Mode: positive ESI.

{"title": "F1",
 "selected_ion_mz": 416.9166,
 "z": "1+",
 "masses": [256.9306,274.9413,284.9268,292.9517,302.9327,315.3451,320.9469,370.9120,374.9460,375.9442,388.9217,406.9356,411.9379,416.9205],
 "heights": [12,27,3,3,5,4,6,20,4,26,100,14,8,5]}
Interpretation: Reads as inorganic or metal-containing ion. Confidence 0.80. It comes off at 103 s.

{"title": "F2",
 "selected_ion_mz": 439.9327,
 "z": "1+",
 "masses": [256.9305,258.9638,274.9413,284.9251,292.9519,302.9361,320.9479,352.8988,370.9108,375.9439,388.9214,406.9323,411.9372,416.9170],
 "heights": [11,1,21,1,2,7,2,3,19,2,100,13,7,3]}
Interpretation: Reads as inorganic or metal-containing ion. Confidence 0.80. It comes off at 104 s.

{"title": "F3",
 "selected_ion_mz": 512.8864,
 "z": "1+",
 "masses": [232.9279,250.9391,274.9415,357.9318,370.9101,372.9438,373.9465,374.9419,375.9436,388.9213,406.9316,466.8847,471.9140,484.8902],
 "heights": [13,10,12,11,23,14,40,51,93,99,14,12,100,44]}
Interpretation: Reads as inorganic or metal-containing ion. Confidence 0.80. It comes off at 105 s.

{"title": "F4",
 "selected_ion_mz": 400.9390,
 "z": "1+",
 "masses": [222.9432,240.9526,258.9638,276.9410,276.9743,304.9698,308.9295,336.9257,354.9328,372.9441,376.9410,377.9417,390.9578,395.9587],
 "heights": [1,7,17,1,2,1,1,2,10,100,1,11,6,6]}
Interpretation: Reads as inorganic or metal-containing ion. Confidence 0.80. It comes off at 103 s.

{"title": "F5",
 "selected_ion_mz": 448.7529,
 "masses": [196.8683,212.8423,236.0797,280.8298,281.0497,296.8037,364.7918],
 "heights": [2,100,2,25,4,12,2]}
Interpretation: Reads as inorganic or metal-containing ion. Confidence 0.65. It comes off at 109 s.

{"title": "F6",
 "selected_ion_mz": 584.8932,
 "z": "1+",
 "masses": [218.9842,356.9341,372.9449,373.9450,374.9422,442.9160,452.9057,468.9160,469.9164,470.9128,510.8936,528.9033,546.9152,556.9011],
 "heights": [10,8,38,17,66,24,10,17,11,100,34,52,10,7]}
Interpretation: Reads as inorganic or metal-containing ion. Confidence 0.80. It comes off at 104 s.

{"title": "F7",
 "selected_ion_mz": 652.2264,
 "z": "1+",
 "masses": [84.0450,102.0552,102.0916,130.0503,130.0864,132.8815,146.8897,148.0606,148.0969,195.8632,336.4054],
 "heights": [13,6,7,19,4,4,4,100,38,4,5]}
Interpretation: Small ions: 148.0969 C6H14NO3+, 148.0606 C5H10NO4+, 130.0503 C5H8NO3+, 102.0916 C5H12NO+, 102.0552 C4H8NO2+. No formula scored well. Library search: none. It comes off at 115 s.

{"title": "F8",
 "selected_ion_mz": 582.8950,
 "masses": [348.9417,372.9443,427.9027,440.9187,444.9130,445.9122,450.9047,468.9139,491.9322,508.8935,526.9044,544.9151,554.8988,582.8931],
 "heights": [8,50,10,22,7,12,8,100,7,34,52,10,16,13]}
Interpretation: Reads as inorganic or metal-containing ion. Confidence 0.80. It comes off at 104 s.

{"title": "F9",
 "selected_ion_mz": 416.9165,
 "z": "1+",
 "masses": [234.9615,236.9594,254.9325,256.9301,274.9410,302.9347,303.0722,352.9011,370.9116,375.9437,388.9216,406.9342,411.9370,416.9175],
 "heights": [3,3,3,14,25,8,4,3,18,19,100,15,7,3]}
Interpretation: Reads as inorganic or metal-containing ion. Confidence 0.80. It comes off at 106 s.

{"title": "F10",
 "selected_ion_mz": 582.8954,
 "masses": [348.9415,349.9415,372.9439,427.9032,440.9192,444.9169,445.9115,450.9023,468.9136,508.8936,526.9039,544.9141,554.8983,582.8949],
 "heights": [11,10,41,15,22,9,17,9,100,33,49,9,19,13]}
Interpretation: Reads as inorganic or metal-containing ion. Confidence 0.80. It comes off at 106 s.

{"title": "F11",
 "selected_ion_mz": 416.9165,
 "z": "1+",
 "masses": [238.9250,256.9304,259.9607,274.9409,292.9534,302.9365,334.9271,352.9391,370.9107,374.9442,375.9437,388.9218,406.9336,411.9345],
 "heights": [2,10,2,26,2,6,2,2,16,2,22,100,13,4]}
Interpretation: Reads as inorganic or metal-containing ion. Confidence 0.80. It comes off at 105 s.

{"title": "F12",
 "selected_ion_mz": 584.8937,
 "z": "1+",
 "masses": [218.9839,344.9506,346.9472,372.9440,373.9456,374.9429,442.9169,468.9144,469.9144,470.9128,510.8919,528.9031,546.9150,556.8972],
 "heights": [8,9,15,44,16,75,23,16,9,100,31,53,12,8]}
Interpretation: Reads as inorganic or metal-containing ion. Confidence 0.80. It comes off at 103 s.

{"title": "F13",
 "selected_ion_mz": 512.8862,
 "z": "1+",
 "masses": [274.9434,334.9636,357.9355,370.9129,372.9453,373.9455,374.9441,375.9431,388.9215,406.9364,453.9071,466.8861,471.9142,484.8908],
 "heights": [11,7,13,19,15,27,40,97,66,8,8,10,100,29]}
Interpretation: Reads as inorganic or metal-containing ion. Confidence 0.80. It comes off at 104 s.

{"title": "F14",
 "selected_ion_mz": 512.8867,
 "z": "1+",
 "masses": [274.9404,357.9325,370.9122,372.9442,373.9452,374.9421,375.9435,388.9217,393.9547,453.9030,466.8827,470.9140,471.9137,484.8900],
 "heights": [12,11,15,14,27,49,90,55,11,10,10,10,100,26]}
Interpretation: Reads as inorganic or metal-containing ion. Confidence 0.80. It comes off at 103 s.

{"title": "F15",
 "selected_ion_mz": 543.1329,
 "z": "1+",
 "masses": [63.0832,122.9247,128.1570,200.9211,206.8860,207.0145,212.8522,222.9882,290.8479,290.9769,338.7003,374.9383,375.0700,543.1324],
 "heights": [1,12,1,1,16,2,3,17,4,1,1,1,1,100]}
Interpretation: Best ion formula, uncertain: C21H28NaO15+. This scan alone may not settle the call. It comes off at 111 s.

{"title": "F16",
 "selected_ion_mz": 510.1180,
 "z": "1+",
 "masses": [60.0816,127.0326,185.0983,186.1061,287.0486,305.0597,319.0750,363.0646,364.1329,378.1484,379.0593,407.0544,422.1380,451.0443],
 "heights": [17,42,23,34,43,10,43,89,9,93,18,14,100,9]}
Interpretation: Ranked ion formulas (unconfirmed): C21H24N3O10S+ (score 0.11, explains 96%). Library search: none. It comes off at 117 s.

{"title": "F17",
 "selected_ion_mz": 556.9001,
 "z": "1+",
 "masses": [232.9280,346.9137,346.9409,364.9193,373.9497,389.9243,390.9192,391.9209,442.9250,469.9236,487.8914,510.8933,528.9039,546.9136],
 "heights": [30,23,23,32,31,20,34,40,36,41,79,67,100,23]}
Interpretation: Reads as inorganic or metal-containing ion. Confidence 0.80. It comes off at 105 s.

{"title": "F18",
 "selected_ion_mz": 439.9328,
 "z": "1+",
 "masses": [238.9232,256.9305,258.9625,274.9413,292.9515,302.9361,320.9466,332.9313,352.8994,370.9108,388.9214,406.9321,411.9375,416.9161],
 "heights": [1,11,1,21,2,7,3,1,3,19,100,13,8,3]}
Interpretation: Reads as inorganic or metal-containing ion. Confidence 0.80. It comes off at 106 s.

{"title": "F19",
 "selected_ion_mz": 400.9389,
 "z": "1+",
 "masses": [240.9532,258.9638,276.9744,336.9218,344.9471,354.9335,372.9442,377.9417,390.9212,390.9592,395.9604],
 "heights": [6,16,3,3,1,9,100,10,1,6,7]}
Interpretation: Reads as inorganic or metal-containing ion. Confidence 0.80. It comes off at 105 s.

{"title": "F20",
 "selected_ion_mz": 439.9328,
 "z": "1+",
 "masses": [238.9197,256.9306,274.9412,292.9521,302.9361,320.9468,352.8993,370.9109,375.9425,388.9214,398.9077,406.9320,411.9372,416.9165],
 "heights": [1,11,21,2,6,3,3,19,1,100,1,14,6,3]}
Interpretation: Reads as inorganic or metal-containing ion. Confidence 0.80. It comes off at 103 s.

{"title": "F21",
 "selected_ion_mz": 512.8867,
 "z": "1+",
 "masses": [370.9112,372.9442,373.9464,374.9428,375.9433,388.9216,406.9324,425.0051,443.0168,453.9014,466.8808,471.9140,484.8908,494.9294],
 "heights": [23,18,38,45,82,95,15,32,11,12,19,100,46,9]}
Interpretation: Reads as inorganic or metal-containing ion. Confidence 0.80. It comes off at 107 s.

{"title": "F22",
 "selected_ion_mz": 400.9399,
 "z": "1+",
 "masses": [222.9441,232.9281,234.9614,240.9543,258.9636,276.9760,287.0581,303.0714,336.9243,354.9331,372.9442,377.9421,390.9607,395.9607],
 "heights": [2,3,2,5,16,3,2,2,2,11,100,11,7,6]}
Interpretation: Reads as inorganic or metal-containing ion. Confidence 0.80. It comes off at 107 s.

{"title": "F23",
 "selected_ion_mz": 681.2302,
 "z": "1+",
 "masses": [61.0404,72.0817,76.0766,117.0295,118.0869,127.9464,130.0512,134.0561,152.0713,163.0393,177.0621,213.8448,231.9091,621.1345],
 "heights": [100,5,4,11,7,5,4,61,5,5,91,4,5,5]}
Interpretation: Small ions: 152.0713 C8H10NO2+, 118.0869 C5H12NO2+. No formula scored well. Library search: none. It comes off at 116 s.

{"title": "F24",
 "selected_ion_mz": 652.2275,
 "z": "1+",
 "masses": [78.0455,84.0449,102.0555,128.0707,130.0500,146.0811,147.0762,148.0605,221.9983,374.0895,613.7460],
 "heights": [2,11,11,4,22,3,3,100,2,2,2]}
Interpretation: Small ions: 148.0605 C5H10NO4+, 130.0500 C5H8NO3+, 102.0555 C4H8NO2+, 84.0449 C4H6NO+. No formula scored well. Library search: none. It comes off at 114 s.

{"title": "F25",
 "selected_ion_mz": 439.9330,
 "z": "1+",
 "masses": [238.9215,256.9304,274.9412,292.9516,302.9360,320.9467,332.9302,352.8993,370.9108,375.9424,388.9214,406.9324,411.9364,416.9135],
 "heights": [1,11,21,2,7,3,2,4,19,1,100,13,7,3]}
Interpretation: Reads as inorganic or metal-containing ion. Confidence 0.80. It comes off at 102 s.

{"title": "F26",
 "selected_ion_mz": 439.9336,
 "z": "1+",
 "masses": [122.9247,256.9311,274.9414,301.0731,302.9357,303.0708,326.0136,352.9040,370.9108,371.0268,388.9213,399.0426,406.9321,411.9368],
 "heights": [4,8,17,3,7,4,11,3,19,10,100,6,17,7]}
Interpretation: Reads as inorganic or metal-containing ion. Confidence 0.80. It comes off at 108 s.

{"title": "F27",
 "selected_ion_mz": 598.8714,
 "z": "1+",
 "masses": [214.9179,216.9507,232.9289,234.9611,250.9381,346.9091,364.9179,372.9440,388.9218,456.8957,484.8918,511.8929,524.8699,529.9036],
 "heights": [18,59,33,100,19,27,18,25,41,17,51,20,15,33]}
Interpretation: Reads as inorganic or metal-containing ion. Confidence 0.80. It comes off at 105 s.

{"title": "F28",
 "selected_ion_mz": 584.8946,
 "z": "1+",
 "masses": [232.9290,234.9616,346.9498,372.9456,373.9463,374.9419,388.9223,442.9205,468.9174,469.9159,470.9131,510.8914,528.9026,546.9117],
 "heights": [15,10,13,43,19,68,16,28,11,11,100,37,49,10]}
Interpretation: Reads as inorganic or metal-containing ion. Confidence 0.80. It comes off at 106 s.

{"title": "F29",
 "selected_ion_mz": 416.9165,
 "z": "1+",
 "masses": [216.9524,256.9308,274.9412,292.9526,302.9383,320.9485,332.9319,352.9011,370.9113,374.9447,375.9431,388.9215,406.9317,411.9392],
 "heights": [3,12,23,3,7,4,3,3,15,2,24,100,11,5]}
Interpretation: Reads as inorganic or metal-containing ion. Confidence 0.80. It comes off at 104 s.

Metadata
Organism listed for the study: Viridiplantae
Mass spectrometer: Orbitrap Fusion
This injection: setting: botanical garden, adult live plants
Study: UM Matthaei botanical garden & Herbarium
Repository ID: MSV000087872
